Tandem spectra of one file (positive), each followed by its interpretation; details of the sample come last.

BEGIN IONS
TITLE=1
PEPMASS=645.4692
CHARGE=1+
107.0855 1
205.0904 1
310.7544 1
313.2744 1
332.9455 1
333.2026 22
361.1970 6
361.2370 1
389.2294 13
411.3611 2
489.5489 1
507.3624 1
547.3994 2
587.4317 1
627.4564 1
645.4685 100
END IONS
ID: No formula scored well. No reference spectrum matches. tR 8.0 min.

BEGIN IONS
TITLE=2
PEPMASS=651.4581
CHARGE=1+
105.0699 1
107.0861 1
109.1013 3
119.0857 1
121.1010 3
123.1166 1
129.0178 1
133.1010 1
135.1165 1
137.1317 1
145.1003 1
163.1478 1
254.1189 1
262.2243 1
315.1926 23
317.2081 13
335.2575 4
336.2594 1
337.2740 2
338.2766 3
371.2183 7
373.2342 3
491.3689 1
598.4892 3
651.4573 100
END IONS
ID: Low-mass fragments fit 135.1165 C10H15+, 133.1010 C10H13+, 109.1013 C8H13+. No formula scored well. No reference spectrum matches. tR 8.1 min.

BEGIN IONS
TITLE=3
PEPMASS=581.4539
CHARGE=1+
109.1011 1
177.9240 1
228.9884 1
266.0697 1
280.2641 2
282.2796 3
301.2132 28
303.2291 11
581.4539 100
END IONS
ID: No formula scored well. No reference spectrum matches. tR 8.5 min.

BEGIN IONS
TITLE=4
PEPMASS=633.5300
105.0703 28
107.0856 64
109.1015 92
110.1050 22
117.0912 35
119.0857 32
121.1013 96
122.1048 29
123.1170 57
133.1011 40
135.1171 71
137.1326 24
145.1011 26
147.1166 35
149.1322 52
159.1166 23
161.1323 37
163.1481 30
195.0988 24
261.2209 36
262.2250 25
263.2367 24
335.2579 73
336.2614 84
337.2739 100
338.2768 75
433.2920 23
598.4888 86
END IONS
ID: Low-mass fragments fit 163.1481 C12H19+, 161.1323 C12H17+, 159.1166 C12H15+, 149.1322 C11H17+, 147.1166 C11H15+, 145.1011 C11H13+, 137.1326 C10H17+, 135.1171 C10H15+, 133.1011 C10H13+, 123.1170 C9H15+, 119.0857 C9H11+, 117.0912 C6H13O2+, 109.1015 C8H13+, 107.0856 C8H11+, 105.0703 C8H9+. No formula scored well. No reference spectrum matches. tR 8.6 min.

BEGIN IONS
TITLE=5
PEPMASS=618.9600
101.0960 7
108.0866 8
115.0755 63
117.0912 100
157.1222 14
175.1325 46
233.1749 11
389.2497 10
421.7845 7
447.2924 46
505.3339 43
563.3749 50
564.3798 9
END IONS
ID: Low-mass fragments fit 157.1222 C9H17O2+, 117.0912 C6H13O2+, 115.0755 C6H11O2+, 101.0960 C6H13O+. No formula scored well. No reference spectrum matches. tR 10.3 min.

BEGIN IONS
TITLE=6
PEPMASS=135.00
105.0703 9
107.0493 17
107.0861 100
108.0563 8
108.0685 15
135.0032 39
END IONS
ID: No formula scored well. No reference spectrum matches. tR 11.0 min.

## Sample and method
Listed for the study as a whole: Homo sapiens, Felis catus
Instrument: qExactive
Extract: 70% methanol swab extract
Method: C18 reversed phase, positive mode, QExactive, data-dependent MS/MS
Data set: Fermentation Festival Samples GNPS
